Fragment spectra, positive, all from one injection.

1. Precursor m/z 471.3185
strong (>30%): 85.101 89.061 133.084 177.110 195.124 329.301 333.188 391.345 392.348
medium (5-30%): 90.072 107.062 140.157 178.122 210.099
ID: Low-mass fragments fit 89.061 C4H9O2+, 85.101 C6H13+. Possible markers: 89.061 (polyethylene glycol unit). Observed at 429 s.

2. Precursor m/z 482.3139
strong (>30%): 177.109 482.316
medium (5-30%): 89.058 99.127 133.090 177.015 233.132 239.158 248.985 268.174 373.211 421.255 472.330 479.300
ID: Ion formula probably C26H44NO7+. The call may need more than this one scan. Observed at 430 s.

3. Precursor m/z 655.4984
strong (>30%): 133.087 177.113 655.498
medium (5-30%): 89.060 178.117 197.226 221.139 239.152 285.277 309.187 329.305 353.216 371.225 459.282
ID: Ion C34H71O11+, likely [M+H]+ of C34H70O11; structure open. Class: Organooxygen compounds. Observed at 436 s.
Fragment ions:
  89.060: C4H9O2+
  133.087: C6H13O3+
  177.113: C8H17O4+
  197.226: C14H29+
  221.139: C10H21O5+
  239.152: C10H23O6+
  285.277: C18H37O2+
  309.187: C21H25O2+
  329.305: C20H41O3+
  353.216: C16H33O8+
  371.225: C16H35O9+
  459.282: C20H43O11+ (C14H28 lost)
  655.498: C34H71O11+ (precursor)
Candidates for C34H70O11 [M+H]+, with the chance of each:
  CCCCCCCCCCCCCCOCCOCCOCCOCCOCCOCCOCCOCCOCCOCCO (0.38)
  not listed (0.62)

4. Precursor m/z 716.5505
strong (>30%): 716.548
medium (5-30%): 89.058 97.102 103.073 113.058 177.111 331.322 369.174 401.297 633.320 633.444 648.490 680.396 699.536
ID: Ion formula probably C36H78NO12+. A better scan would help confirm this. Observed at 436 s.

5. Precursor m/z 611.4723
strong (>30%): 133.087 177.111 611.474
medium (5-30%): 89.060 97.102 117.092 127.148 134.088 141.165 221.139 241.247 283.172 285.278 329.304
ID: [M+H]+ of C32H66O10; a weak lead is CCCCCCCCCCCCCCOCCOCCOCCOCCOCCOCCOCCOCCOCCO or something close to it. Class: Organooxygen compounds. Observed at 438 s.
Fragment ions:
  89.060: C4H9O2+
  97.102: C7H13+
  117.092: C6H13O2+
  127.148: C9H19+
  133.087: C6H13O3+
  141.165: C10H21+
  177.111: C8H17O4+
  221.139: C10H21O5+
  285.278: C18H37O2+
  329.304: C20H41O3+
  611.474: C32H67O10+ (precursor)
Candidates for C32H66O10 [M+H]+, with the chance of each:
  CCCCCCCCCCCCCCOCCOCCOCCOCCOCCOCCOCCOCCOCCO (0.66)
  not listed (0.34)

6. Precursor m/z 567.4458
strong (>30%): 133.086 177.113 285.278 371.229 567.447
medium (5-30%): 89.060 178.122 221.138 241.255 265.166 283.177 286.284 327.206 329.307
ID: Ion C30H63O9+, likely [M+H]+ of C30H62O9; structure open. Class: Organooxygen compounds. Observed at 439 s.
Fragment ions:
  89.060: C4H9O2+
  133.086: C6H13O3+
  177.113: C8H17O4+
  221.138: C10H21O5+
  241.255: C16H33O+
  265.166: C12H25O6+
  283.177: C12H27O7+
  285.278: C18H37O2+
  329.307: C20H41O3+
  371.229: C16H35O9+ (C14H28 lost)
  567.447: C30H63O9+ (precursor)
Candidates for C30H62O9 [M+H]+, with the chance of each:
  CCCCCCCCCCCCCCOCCOCCOCCOCCOCCOCCOCCOCCO (0.49)
  not listed (0.51)

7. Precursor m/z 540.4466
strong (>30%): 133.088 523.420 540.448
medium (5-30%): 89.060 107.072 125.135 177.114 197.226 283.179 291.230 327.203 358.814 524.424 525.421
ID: [M+NH4]+ of C28H58O8; a weak lead is CCCCCCCCCCCCCCOCCOCCOCCOCCOCCOCCOCCO or something close to it. Observed at 442 s.
Fragment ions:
  197.226: C14H29+
  291.230: C19H31O2+
  327.203: C14H31O8+
  523.420: C28H59O8+ (NH3 lost)
  540.448: C28H62NO8+ (precursor)
Candidates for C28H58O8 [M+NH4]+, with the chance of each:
  CCCCCCCCCCCCCCOCCOCCOCCOCCOCCOCCOCCO (0.70)
  not listed (0.30)

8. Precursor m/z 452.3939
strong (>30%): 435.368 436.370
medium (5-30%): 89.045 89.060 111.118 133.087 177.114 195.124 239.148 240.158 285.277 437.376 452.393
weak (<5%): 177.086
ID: Ion C24H54NO6+, likely [M+NH4]+ of C24H50O6; structure open. Class: Organooxygen compounds. A better scan would help confirm this. Observed at 442 s.
Fragment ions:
  111.118: C8H15+
  195.124: C8H19O5+
  239.148: C10H23O6+
  435.368: C24H51O6+ (NH3 lost)
  452.393: C24H54NO6+ (precursor)
Candidates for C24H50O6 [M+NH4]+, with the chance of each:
  CCCCCCCCCCCCCCOCCOCCOCCOCCOCCO (0.47)
  not listed (0.53)

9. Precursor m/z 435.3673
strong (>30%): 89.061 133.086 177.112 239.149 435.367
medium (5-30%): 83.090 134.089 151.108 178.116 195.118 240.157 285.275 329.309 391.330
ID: Ion C24H51O6+, likely [M+H]+ of C24H50O6; structure open. A better scan would help confirm this. Observed at 443 s.
Fragment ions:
  239.149: C10H23O6+ (C14H28 lost)
  435.367: C24H51O6+ (precursor)
Candidates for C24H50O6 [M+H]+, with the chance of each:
  CCCCCCCCCCCCCCOCCOCCOCCOCCOCCO (0.31)
  CCCCCCCCOCCOCCOCCOCCOCCOCCCCCC (0.05)
  CCCCCCCOCCOCCOCCOCCOCCOCCCCCCC (0.05)
  CCCCCCCCCCOCCOCCOCCOCCOCCOCCCC (0.03)
  not listed (0.56)

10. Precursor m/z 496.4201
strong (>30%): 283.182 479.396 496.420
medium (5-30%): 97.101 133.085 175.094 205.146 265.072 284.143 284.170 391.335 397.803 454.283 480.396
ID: [M+NH4]+ of C26H54O7; a weak lead is 3,6,9,12,15,18-Hexaoxadotriacontan-1-ol, CCCCCCCCCCCCCCOCCOCCOCCOCCOCCOCCO or something close to it. Observed at 443 s.

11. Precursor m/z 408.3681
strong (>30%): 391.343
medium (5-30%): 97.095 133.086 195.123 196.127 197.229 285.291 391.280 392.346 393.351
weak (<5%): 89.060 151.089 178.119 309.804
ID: Ion formula probably C22H50NO5+. Another ion of the same compound would help confirm this. Observed at 443 s.
Fragment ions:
  195.123: C8H19O5+
  391.343: C22H47O5+ (NH3 lost)

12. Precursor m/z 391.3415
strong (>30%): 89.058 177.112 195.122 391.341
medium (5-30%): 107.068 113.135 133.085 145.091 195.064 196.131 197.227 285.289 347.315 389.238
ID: Ion formula probably C22H47O5+. A better scan would help confirm this. Observed at 444 s.

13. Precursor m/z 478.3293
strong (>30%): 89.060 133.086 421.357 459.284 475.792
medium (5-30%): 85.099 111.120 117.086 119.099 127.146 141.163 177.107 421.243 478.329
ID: Low-mass fragments fit 141.163 C10H21+, 89.060 C4H9O2+, 85.099 C6H13+. Possible markers: 89.060 (polyethylene glycol unit). Ranked ion formulas (unconfirmed): C24H49NO6P+ 0.15. Observed at 447 s.

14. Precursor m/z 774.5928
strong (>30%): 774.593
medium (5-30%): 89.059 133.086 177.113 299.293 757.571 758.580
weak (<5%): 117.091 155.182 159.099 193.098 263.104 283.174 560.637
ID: Ion C39H84NO13+, likely [M+NH4]+ of C39H80O13; structure open. Observed at 453 s.

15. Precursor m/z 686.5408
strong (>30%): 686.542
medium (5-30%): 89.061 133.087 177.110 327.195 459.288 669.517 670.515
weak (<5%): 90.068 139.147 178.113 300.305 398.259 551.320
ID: Ion formula probably C35H76NO11+. Observed at 456 s.
Fragment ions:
  89.061: C4H9O2+
  133.087: C6H13O3+
  139.147: C10H19+
  327.195: C21H27O3+
  669.517: C35H73O11+ (NH3 lost)
  670.515: C34H72NO11+ (CH4 lost)
  686.542: C35H76NO11+ (precursor)

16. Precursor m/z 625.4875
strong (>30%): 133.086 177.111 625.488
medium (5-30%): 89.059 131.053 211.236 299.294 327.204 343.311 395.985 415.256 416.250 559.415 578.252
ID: Ion formula probably C33H69O10+. Observed at 457 s.
Fragment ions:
  89.059: C4H9O2+
  133.086: C6H13O3+
  177.111: C8H17O4+
  299.294: C19H39O2+
  327.204: C14H31O8+
  415.256: C18H39O10+
  559.415: C31H59O8+ (C2H10O2 lost)
  625.488: C33H69O10+ (precursor)
Candidates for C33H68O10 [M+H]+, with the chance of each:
  CCCCCCCCCCCCCCCOCCOCCOCCOCCOCCOCCOCCOCCOCCO (0.13)
  CCCCCCCCCCC(C)COCC(CC)OCCOCCOCCOCCOCCOCCOCCOCCO (0.07)
  CCCCCCCCCCC(C)COC(CC)COCCOCCOCCOCCOCCOCCOCCOCCO (0.05)
  CCCCCCCCCCCCCOCCC(C)OCCOCCOCCOCCOCCOCCOCCOCCO (0.04)
  CC(C)(C)OCCCCCCCCCCCCCOCCOCCOCCOCCOCCOCCOCCOCCO (0.04)
  not listed (0.67)

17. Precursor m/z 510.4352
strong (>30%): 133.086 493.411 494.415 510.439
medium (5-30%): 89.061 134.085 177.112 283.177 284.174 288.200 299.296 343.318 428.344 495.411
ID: [M+NH4]+ of C27H56O7; a weak lead is CCCCCCCCCCCCCCCOCCOCCOCCOCCOCCOCCO or something close to it. Class: Organooxygen compounds. Observed at 460 s.
Fragment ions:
  283.177: C12H27O7+
  493.411: C27H57O7+ (NH3 lost)
  510.439: C27H60NO7+ (precursor)
Candidates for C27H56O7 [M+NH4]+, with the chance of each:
  CCCCCCCCCCCCCCCOCCOCCOCCOCCOCCOCCO (0.61)
  not listed (0.39)

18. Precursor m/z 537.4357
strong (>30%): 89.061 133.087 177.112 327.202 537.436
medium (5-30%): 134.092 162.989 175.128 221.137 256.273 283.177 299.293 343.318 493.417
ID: Ion formula probably C29H61O8+. Observed at 460 s.
Fragment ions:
  283.177: C12H27O7+
  299.293: C19H39O2+
  327.202: C14H31O8+
  343.318: C21H43O3+ (C8H18O5 lost)
  537.436: C29H61O8+ (precursor)
Candidates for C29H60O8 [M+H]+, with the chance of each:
  CCCCCCCCCCCCCCCOCCOCCOCCOCCOCCOCCOCCO (0.18)
  CCCCCCCCC(CCCCCC)OCCOCCOCCOCCOCCOCCOCCO (0.05)
  CC(C)(C)OCCCCCCCCCCCCCOCCOCCOCCOCCOCCOCCO (0.03)
  CCCCCCCCCCCCOCCOCCOCCOCCOCCCCCOCCOCCO (0.03)
  not listed (0.71)

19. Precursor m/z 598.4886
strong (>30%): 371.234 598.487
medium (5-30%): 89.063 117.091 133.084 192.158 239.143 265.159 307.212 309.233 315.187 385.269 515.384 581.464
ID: Ion formula probably C31H68NO9+. A better scan would help confirm this. Observed at 460 s.

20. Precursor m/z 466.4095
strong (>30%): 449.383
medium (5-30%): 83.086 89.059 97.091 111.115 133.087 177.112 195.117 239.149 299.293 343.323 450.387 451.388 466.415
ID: [M+NH4]+ of C25H52O6; a weak lead is CCCCCCCCCCCCCCCOCCOCCOCCOCCOCCO or something close to it. Class: Organooxygen compounds. Observed at 460 s.
Fragment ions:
  83.086: C6H11+
  239.149: C10H23O6+
  449.383: C25H53O6+ (NH3 lost)
  466.415: C25H56NO6+ (precursor)
Candidates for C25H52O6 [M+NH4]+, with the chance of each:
  CCCCCCCCCCCCCCCOCCOCCOCCOCCOCCO (0.54)
  not listed (0.46)

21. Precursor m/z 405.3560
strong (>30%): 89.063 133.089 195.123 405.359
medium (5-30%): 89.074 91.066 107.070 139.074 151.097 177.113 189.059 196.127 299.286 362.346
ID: Ion formula probably C23H49O5+. A better scan would help confirm this. Observed at 462 s.

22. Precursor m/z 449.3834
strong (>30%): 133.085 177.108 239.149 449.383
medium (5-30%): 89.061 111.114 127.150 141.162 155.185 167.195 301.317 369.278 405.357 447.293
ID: Ion C25H53O6+, likely [M+H]+ of C25H52O6; structure open. Observed at 463 s.

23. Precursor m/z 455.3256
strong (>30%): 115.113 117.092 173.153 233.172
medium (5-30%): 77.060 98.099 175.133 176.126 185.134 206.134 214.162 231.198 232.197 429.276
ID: Low-mass fragments fit 77.060 C3H9O2+. Observed at 465 s.

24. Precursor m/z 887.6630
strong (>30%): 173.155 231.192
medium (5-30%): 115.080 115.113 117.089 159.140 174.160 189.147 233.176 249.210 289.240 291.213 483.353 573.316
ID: Ion formula probably C46H95O15+. Class: Organooxygen compounds. Observed at 466 s.
Fragment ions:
  115.113: C7H15O+
  117.089: C6H13O2+
  159.140: C9H19O2+
  173.155: C10H21O2+
  189.147: C10H21O3+
  233.176: C12H25O4+
  289.240: C16H33O4+
  291.213: C22H27+
Candidates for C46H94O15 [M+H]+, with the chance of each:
  CCCCOCC(C)OCC(C)OCC(C)OCC(C)OCC(C)OCC(C)OCC(C)OCC(C)OCC(C)OCC(C)OCC(C)OCC(C)OCC(C)OCC(C)O (0.37)
  CCCCOC(C)COC(C)COC(C)COC(C)COC(C)COC(C)COC(C)COC(C)COC(C)COC(C)COC(C)COC(C)COC(C)COC(C)CO (0.14)
  not listed (0.49)

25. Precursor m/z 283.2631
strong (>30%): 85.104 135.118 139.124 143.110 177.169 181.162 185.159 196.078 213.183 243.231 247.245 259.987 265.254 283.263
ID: Composition C18H35O2+; not identified further. Some main peaks are unassigned, so the spectrum may be mixed. Observed at 467 s.

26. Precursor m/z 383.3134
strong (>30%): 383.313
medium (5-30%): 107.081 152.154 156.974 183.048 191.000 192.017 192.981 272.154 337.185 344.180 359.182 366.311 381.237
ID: Composition C21H44NaO4+; not identified further. Another ion of the same compound would help confirm this. Some main peaks are unassigned, so the spectrum may be mixed. Observed at 467 s.

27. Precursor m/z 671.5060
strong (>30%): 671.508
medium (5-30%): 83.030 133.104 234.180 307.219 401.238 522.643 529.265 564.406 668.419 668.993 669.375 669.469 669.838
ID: Ion formula probably C36H72NaO9+. Another ion of the same compound would help confirm this. Observed at 471 s.

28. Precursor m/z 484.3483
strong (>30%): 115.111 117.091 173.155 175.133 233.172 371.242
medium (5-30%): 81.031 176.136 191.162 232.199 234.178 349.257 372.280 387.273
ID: Ion C23H50NO9+, likely [M+NH4]+ of C23H46O9; structure open. A better scan would help confirm this. Observed at 477 s.
Fragment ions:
  115.111: C7H15O+
  117.091: C6H13O2+
  173.155: C10H21O2+
  175.133: C9H19O3+
  191.162: C10H23O3+
  233.172: C12H25O4+
  349.257: C18H37O6+ (C5H13NO3 lost)
  371.242: C20H35O6+ (C3H15NO3 lost)
  387.273: C21H39O6+ (C2H11NO3 lost)

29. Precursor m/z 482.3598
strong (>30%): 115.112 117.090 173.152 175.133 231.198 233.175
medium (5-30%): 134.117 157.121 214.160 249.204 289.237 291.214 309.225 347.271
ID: Low-mass fragments fit 134.117 C6H16NO2+. Ranked ion formulas (unconfirmed): C24H53NO6P+ 0.23. Observed at 477 s.

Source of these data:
Organism or sample type: Homo sapiens
MS platform: maXis
Clinical group: healthy
Material: skin swab, armpit
Method: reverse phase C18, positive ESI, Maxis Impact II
Time: Week 7
Data set: Lululemon clothes study
Accession: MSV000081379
